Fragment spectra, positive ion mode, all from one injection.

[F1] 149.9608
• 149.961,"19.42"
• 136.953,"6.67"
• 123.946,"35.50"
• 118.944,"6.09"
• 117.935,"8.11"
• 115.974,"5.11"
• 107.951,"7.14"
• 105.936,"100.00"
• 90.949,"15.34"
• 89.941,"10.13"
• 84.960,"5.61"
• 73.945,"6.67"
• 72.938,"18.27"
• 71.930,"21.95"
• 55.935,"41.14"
Likely inorganic or metal-containing ion. Retention time: 1496 s. CE 30.

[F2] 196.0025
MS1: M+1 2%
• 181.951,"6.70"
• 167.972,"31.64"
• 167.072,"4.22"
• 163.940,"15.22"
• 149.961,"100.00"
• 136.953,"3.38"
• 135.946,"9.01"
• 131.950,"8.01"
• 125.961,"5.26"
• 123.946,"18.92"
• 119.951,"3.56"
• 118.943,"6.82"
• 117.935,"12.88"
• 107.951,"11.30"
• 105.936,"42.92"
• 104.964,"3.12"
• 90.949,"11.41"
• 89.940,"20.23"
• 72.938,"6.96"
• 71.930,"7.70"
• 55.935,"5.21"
Likely inorganic or metal-containing ion. Retention time: 1497 s. CE 30.

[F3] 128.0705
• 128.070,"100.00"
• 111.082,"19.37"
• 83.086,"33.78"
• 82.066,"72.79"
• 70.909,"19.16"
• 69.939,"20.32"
Composition C6H10NO2+; not identified further. A better scan would help confirm this. Retention time: 1497 s. CE 30.

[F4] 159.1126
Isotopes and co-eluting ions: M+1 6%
• 156.997,"3.38"
• 144.998,"10.93"
• 141.958,"5.20"
• 131.975,"3.22"
• 130.983,"10.06"
• 116.967,"6.04"
• 114.055,"48.71" <C5H8NO2+ (C2H7N lost)>
• 90.948,"3.38"
• 72.938,"7.69"
• 72.045,"100.00" <C3H6NO+ (C4H9NO lost)>
[M+H]+ of C7H14N2O2; a weak lead is N,N-dimethylmorpholine-4-carboxamide, CN(C)C(=O)N1CCOCC1 or something close to it. Retention time: 1497 s. CE 30.
Chance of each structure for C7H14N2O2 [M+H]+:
0.48 N,N-dimethylmorpholine-4-carboxamide, CN(C)C(=O)N1CCOCC1
0.52 not listed

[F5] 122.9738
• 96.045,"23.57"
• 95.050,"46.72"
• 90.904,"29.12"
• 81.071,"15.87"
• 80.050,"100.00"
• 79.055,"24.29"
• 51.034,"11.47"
No confident match or formula. Retention time: 1498 s. CE 30.

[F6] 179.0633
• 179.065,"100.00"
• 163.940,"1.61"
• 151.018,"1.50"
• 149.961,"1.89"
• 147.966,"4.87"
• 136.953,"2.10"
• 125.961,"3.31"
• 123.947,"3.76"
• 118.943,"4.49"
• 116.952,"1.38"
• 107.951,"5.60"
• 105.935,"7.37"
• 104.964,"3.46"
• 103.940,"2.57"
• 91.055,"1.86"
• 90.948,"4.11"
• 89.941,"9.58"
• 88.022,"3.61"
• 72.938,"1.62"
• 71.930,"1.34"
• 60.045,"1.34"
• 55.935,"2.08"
Likely inorganic or metal-containing ion. Retention time: 1499 s. CE 30.

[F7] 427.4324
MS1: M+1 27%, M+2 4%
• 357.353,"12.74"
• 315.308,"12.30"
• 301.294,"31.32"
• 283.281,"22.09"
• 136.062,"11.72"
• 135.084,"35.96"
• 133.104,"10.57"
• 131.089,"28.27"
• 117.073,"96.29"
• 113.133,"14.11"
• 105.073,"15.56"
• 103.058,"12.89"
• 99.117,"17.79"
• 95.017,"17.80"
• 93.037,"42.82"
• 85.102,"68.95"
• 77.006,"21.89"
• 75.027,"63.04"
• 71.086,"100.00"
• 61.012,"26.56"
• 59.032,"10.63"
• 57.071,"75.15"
Small ions: 136.062 C5H6N5+, 113.133 C8H17+, 99.117 C7H15+, 85.102 C6H13+, 71.086 C5H11+. Retention time: 1500 s. CE 30.

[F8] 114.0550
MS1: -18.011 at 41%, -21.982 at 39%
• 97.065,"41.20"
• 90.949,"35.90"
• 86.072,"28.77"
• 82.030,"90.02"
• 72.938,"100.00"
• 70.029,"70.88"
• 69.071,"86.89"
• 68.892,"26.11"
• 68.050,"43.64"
Ion formula probably C5H8NO2+. May be an in-source fragment. Retention time: 1500 s. CE 30.

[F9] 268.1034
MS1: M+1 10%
• 268.106,"3.54" <C10H14N5O4+ (precursor)>
• 253.880,"3.63"
• 136.062,"100.00" <C5H6N5+>
• 95.086,"3.47"
[M+H]+ of C10H13N5O4; best candidate, uncertain: Adenosine, Nc1ncnc2c1ncn2C1OC(CO)C(O)C1O. Class: Purine nucleosides. Retention time: 1500 s. CE 30.
Chance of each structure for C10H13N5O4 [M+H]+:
0.54 Adenosine, Nc1ncnc2c1ncn2C1OC(CO)C(O)C1O
0.46 not listed

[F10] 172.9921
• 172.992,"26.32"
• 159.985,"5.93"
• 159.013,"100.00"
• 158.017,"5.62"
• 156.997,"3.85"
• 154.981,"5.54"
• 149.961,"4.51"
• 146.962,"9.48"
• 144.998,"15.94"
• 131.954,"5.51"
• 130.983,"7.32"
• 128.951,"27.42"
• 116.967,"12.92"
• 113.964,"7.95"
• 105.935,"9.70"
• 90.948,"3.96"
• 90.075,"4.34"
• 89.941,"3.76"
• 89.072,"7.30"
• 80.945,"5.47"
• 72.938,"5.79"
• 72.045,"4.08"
Likely inorganic or metal-containing ion. Retention time: 1501 s. CE 30.

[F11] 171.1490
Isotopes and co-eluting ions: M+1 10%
• 171.149,"100.00" <C9H19N2O+ (precursor)>
• 158.017,"1.83"
• 157.018,"3.92"
• 93.058,"1.62"
• 92.050,"1.73" <C6H6N+ (C3H13NO lost)>
• 89.072,"42.63" <C3H9N2O+ (C6H10 lost)>
• 83.086,"4.06" <C6H11+ (C3H8N2O lost)>
• 72.045,"17.71" <C3H6NO+ (C6H13N lost)>
[M+H]+ of C9H18N2O; best candidate, uncertain: 3-Cyclohexyl-1,1-dimethylurea, CN(C)C(=O)NC1CCCCC1. Retention time: 1501 s. CE 30.
Chance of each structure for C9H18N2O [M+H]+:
0.65 3-Cyclohexyl-1,1-dimethylurea, CN(C)C(=O)NC1CCCCC1
0.35 not listed

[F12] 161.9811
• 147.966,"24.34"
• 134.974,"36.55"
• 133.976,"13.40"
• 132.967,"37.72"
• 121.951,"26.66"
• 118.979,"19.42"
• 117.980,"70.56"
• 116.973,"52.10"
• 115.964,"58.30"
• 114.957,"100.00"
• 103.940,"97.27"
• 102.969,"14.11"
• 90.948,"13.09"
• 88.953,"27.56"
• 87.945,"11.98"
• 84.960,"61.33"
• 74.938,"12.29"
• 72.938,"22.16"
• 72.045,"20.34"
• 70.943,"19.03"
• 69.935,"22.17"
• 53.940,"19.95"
Likely inorganic or metal-containing ion. Retention time: 1501 s. CE 30.

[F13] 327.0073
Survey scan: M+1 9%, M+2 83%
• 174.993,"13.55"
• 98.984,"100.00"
[M+H]+ of C9H18Cl3O4P; a weak lead is Tris(1-chloro-2-propyl)phosphate, CC(CCl)OP(=O)(OC(C)CCl)OC(C)CCl or something close to it. Class: Organic phosphoric acids and derivatives. Retention time: 1501 s. CE 30.
Chance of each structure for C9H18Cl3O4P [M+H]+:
0.40 Tris(1-chloro-2-propyl)phosphate, CC(CCl)OP(=O)(OC(C)CCl)OC(C)CCl
0.11 Tris(2-chloropropyl) phosphate, CC(Cl)COP(=O)(OCC(C)Cl)OCC(C)Cl
0.49 not listed

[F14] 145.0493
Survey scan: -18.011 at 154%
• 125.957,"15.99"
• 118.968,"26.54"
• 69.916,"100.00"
Ion formula probably C6H9O4+. Much of the strong signal is not assigned to this ion. Retention time: 1502 s. CE 30.

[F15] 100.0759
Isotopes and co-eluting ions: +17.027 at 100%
• 100.076,"100.00" <C5H10NO+ (precursor)>
• 83.086,"16.81"
• 82.030,"4.10"
• 81.071,"2.51"
• 72.045,"7.69" <C3H6NO+ (C2H4 lost)>
• 71.050,"3.13"
• 70.066,"2.01" <C4H8N+ (CH2O lost)>
• 69.034,"2.23" <C4H5O+ (CH5N lost)>
• 59.050,"2.33" <C3H7O+ (C2H3N lost)>
• 58.030,"1.69" <C2H4NO+ (C3H6 lost)>
• 56.051,"5.06" <C3H6N+ (C2H4O lost)>
• 55.055,"13.93" <C4H7+ (CH3NO lost)>
Ion formula probably C5H10NO+. Retention time: 1503 s. CE 30.

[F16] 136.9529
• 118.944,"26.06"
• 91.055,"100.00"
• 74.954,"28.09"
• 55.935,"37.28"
Probably not a sample metabolite as such: iron adduct ion, FeCH5O4+. Retention time: 1503 s. CE 30.

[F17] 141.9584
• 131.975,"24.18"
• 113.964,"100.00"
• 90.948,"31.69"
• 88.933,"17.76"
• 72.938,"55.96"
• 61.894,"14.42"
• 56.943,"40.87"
Likely inorganic or metal-containing ion. Retention time: 1503 s. CE 30.

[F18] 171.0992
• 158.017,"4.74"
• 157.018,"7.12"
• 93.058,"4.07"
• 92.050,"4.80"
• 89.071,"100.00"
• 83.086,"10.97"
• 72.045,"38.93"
Composition C12H12N+; not identified further. The selected precursor is its M+1 isotope peak. Retention time: 1503 s. CE 30.

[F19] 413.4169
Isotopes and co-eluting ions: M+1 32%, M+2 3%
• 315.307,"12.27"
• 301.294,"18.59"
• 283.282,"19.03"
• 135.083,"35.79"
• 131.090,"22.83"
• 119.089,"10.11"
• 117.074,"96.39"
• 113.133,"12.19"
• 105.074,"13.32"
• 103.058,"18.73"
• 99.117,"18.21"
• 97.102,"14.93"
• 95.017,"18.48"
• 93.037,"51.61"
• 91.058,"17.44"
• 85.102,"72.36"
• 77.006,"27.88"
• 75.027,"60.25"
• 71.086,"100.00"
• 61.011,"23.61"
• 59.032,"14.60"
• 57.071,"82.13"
Small ions: 113.133 C8H17+, 99.117 C7H15+, 97.102 C7H13+, 85.102 C6H13+, 71.086 C5H11+. Retention time: 1505 s. CE 30.

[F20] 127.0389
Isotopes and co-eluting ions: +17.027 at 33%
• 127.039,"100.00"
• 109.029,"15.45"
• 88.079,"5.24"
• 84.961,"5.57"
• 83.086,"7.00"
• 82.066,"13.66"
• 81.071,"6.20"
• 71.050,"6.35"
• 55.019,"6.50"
Composition C6H7O3+; not identified further. Retention time: 1505 s. CE 30.

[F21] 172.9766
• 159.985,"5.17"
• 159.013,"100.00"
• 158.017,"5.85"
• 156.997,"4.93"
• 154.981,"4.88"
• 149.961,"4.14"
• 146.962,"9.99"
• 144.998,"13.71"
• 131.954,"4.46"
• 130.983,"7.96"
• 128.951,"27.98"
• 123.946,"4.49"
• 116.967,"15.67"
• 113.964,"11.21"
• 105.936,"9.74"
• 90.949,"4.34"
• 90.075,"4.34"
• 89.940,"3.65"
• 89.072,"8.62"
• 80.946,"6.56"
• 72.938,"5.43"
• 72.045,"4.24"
Likely inorganic or metal-containing ion. Retention time: 1505 s. CE 30.

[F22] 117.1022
• 117.104,"7.81" <C5H13N2O+ (precursor)>
• 99.936,"5.20"
• 88.076,"40.01" <C4H10NO+ (CH3N lost)>
• 84.960,"44.65"
• 84.045,"21.15"
• 72.045,"100.00" <C3H6NO+ (C2H7N lost)>
• 71.050,"9.67" <C4H7O+ (CH6N2 lost)>
• 70.066,"56.10" <C4H8N+ (CH5NO lost)>
• 56.050,"10.33" <C3H6N+ (C2H7NO lost)>
Ion C5H13N2O+, likely [M+H]+ of C5H12N2O; structure open. The spectrum may be mixed. Retention time: 1505 s. CE 30.
Chance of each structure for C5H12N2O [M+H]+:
0.56 Tetramethylurea, CN(C)C(=O)N(C)C
0.44 not listed

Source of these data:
Organism: Homo sapiens
Mass spectrometer: Agilent 6545 QTOF
Strain: MDA-MB-231
Material: breast cancer cells
Genotype: control (empty vector)
Extract: 80% methanol
Run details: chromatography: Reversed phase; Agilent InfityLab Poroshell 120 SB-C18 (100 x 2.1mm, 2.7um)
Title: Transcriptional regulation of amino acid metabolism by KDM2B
